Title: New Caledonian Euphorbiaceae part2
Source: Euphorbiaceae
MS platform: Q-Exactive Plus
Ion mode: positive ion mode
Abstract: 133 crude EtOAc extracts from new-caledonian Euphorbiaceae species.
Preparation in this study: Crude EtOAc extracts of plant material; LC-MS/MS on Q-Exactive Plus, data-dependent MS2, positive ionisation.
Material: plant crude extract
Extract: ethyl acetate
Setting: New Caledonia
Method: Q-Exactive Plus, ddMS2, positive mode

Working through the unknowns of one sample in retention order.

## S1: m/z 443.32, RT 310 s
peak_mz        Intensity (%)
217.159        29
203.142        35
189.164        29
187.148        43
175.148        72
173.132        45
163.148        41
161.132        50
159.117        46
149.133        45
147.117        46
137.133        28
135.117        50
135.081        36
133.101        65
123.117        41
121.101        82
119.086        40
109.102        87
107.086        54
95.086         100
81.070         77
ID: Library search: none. No formula scored well. By mass alone: 173.132 C13H17+, 163.148 C12H19+, 137.133 C10H17+, 135.081 C9H11O+, 119.086 C9H11+, 109.102 C8H13+, 107.086 C8H11+, 95.086 C7H11+, 81.070 C6H9+.

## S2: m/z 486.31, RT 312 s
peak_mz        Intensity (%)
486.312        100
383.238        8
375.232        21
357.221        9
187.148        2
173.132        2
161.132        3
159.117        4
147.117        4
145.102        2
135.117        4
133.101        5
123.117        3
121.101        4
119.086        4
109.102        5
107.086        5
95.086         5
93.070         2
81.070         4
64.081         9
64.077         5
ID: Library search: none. No formula scored well. By mass alone: 173.132 C13H17+, 145.102 C11H13+, 119.086 C9H11+, 109.102 C8H13+, 107.086 C8H11+, 95.086 C7H11+, 93.070 C7H9+, 81.070 C6H9+.

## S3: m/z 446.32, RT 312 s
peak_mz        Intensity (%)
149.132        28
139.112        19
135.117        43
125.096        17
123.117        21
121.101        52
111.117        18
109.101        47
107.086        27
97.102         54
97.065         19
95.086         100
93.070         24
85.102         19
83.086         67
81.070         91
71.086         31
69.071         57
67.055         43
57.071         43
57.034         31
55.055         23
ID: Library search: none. No formula scored well. By mass alone: 139.112 C9H15O+, 125.096 C8H13O+, 111.117 C8H15+, 109.101 C8H13+, 107.086 C8H11+, 97.102 C7H13+, 97.065 C6H9O+, 95.086 C7H11+, 93.070 C7H9+, 85.102 C6H13+, 83.086 C6H11+, 81.070 C6H9+, 71.086 C5H11+, 69.071 C5H9+, 67.055 C5H7+, 57.071 C4H9+, 57.034 C3H5O+, 55.055 C4H7+.

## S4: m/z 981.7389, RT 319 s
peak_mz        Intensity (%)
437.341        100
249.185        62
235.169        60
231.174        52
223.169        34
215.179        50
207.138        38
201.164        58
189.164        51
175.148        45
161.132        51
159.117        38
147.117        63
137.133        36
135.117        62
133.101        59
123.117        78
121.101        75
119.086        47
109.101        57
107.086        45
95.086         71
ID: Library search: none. No formula scored well. By mass alone: 137.133 C10H17+, 119.086 C9H11+, 109.101 C8H13+, 107.086 C8H11+, 95.086 C7H11+.

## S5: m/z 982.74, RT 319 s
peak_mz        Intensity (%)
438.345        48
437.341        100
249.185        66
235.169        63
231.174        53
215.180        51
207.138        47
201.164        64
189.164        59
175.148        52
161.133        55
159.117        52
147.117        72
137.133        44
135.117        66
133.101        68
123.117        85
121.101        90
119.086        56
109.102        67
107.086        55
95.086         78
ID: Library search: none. No formula scored well. By mass alone: 137.133 C10H17+, 119.086 C9H11+, 109.102 C8H13+, 107.086 C8H11+, 95.086 C7H11+.

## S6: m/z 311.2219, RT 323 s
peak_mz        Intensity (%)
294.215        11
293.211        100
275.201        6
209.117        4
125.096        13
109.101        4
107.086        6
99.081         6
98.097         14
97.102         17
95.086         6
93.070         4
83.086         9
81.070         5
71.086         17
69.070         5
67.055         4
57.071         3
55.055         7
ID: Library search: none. No formula scored well. By mass alone: 125.096 C8H13O+, 107.086 C8H11+, 99.081 C6H11O+, 98.097 C6H12N+, 97.102 C7H13+, 95.086 C7H11+, 83.086 C6H11+, 81.070 C6H9+, 71.086 C5H11+.

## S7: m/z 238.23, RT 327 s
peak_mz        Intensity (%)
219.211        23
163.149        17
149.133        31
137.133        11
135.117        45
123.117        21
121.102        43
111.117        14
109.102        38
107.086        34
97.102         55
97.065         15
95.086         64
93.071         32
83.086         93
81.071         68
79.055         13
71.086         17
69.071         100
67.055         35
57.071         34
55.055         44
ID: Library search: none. No formula scored well. By mass alone: 163.149 C12H19+, 137.133 C10H17+, 111.117 C8H15+, 109.102 C8H13+, 107.086 C8H11+, 97.102 C7H13+, 95.086 C7H11+, 93.071 C7H9+, 83.086 C6H11+, 81.071 C6H9+, 79.055 C6H7+.

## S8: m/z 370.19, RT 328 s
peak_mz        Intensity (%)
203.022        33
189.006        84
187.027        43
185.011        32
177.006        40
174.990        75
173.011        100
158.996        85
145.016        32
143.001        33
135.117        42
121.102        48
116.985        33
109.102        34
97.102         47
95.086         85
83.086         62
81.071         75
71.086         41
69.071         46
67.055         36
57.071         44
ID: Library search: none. No formula scored well. By mass alone: 109.102 C8H13+, 97.102 C7H13+, 95.086 C7H11+, 83.086 C6H11+, 81.071 C6H9+.

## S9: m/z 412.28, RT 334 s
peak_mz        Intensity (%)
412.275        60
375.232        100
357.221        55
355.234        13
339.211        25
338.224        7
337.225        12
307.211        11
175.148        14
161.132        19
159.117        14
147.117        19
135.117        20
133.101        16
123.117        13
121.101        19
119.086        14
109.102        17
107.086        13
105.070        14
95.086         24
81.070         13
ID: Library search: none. No formula scored well. By mass alone: 119.086 C9H11+, 109.102 C8H13+, 107.086 C8H11+, 105.070 C8H9+, 95.086 C7H11+, 81.070 C6H9+.

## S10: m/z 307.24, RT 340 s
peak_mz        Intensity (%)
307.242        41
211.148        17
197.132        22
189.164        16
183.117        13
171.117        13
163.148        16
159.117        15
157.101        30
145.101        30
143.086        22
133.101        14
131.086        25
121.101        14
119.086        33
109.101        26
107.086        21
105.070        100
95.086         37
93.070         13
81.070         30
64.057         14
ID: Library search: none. No formula scored well. By mass alone: 171.117 C13H15+, 163.148 C12H19+, 157.101 C12H13+, 145.101 C11H13+, 143.086 C11H11+, 131.086 C10H11+, 119.086 C9H11+, 109.101 C8H13+, 107.086 C8H11+, 105.070 C8H9+, 95.086 C7H11+, 93.070 C7H9+, 81.070 C6H9+.

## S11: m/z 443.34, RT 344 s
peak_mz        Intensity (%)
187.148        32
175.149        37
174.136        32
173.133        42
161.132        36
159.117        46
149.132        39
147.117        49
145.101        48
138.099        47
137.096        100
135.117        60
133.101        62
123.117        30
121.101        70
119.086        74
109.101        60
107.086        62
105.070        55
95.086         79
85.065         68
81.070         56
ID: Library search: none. No formula scored well. By mass alone: 173.133 C13H17+, 145.101 C11H13+, 137.096 C9H13O+, 119.086 C9H11+, 109.101 C8H13+, 107.086 C8H11+, 105.070 C8H9+, 95.086 C7H11+, 85.065 C5H9O+, 81.070 C6H9+.

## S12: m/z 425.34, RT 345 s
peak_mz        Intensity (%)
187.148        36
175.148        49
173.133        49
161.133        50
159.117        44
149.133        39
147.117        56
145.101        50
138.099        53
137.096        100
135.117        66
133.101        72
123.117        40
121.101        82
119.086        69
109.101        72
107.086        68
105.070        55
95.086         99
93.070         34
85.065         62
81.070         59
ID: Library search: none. No formula scored well. By mass alone: 173.133 C13H17+, 145.101 C11H13+, 137.096 C9H13O+, 119.086 C9H11+, 109.101 C8H13+, 107.086 C8H11+, 105.070 C8H9+, 95.086 C7H11+, 93.070 C7H9+, 85.065 C5H9O+, 81.070 C6H9+.

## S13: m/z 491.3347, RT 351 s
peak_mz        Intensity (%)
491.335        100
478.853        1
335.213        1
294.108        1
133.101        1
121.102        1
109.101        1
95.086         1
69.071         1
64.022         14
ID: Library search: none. No formula scored well. By mass alone: 109.101 C8H13+, 95.086 C7H11+, 69.071 C5H9+.

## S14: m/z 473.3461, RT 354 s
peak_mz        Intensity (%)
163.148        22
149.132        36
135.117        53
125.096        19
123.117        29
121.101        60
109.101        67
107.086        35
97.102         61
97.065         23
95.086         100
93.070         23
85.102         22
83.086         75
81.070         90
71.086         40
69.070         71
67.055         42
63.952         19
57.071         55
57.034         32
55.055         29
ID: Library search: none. No formula scored well. By mass alone: 163.148 C12H19+, 125.096 C8H13O+, 109.101 C8H13+, 107.086 C8H11+, 97.102 C7H13+, 97.065 C6H9O+, 95.086 C7H11+, 93.070 C7H9+, 85.102 C6H13+, 83.086 C6H11+, 81.070 C6H9+, 71.086 C5H11+, 69.070 C5H9+, 67.055 C5H7+, 57.071 C4H9+, 57.034 C3H5O+, 55.055 C4H7+.

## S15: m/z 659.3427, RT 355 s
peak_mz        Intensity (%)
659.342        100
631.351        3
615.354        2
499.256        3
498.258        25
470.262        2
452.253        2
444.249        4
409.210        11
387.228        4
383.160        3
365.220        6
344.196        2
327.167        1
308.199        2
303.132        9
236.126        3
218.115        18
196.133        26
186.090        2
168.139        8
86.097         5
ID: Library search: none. No formula scored well. By mass alone: 168.139 C10H18NO+, 86.097 C5H12N+. Often a marker: 86.097 (leucine or isoleucine immonium); isomers are possible.

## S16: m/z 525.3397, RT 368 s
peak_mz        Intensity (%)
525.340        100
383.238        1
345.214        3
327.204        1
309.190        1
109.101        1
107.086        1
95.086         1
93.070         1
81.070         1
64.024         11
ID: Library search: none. No formula scored well. By mass alone: 109.101 C8H13+, 95.086 C7H11+, 93.070 C7H9+, 81.070 C6H9+.

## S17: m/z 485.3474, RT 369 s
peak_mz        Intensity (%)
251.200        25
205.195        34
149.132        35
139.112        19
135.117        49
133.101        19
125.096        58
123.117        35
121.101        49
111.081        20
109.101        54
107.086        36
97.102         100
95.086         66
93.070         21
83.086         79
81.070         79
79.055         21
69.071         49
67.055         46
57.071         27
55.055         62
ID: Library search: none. No formula scored well. By mass alone: 139.112 C9H15O+, 125.096 C8H13O+, 111.081 C7H11O+, 109.101 C8H13+, 107.086 C8H11+, 97.102 C7H13+, 95.086 C7H11+, 93.070 C7H9+, 83.086 C6H11+, 81.070 C6H9+, 79.055 C6H7+, 69.071 C5H9+, 67.055 C5H7+, 57.071 C4H9+, 55.055 C4H7+.

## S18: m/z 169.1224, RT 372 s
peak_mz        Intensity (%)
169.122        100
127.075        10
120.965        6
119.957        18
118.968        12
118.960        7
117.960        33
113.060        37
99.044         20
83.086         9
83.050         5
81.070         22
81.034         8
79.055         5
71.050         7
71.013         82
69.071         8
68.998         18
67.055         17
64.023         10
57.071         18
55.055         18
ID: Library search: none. No formula scored well. By mass alone: 127.075 C7H11O2+, 113.060 C6H9O2+, 99.044 C5H7O2+, 83.086 C6H11+, 83.050 C5H7O+, 81.070 C6H9+, 81.034 C5H5O+, 79.055 C6H7+, 71.050 C4H7O+, 71.013 C3H3O2+, 69.071 C5H9+, 67.055 C5H7+, 57.071 C4H9+.

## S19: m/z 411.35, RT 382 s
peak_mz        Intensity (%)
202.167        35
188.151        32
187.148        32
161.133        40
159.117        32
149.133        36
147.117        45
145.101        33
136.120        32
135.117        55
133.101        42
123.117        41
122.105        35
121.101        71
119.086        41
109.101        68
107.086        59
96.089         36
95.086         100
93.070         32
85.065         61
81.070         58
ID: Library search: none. No formula scored well. By mass alone: 145.101 C11H13+, 119.086 C9H11+, 109.101 C8H13+, 107.086 C8H11+, 95.086 C7H11+, 93.070 C7H9+, 85.065 C5H9O+, 81.070 C6H9+.

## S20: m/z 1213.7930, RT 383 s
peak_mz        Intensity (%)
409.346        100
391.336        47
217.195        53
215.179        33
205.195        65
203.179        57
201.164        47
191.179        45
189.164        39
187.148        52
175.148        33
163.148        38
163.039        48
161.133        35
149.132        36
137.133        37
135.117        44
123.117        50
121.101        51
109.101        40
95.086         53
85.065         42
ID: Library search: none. No formula scored well. By mass alone: 163.148 C12H19+, 137.133 C10H17+, 109.101 C8H13+, 95.086 C7H11+, 85.065 C5H9O+.

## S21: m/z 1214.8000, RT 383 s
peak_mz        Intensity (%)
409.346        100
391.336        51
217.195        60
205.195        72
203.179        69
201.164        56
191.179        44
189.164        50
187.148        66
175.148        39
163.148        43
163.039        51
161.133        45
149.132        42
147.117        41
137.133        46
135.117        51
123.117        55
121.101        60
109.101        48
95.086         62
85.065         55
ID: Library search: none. No formula scored well. By mass alone: 163.148 C12H19+, 137.133 C10H17+, 109.101 C8H13+, 95.086 C7H11+, 85.065 C5H9O+.

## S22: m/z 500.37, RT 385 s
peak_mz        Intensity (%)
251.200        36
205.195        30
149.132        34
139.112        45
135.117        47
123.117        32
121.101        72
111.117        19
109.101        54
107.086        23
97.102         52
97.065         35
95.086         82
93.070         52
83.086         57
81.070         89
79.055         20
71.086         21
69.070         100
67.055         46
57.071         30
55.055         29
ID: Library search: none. No formula scored well. By mass alone: 139.112 C9H15O+, 111.117 C8H15+, 109.101 C8H13+, 107.086 C8H11+, 97.102 C7H13+, 97.065 C6H9O+, 95.086 C7H11+, 93.070 C7H9+, 83.086 C6H11+, 81.070 C6H9+, 79.055 C6H7+, 71.086 C5H11+, 69.070 C5H9+, 67.055 C5H7+, 57.071 C4H9+, 55.055 C4H7+.
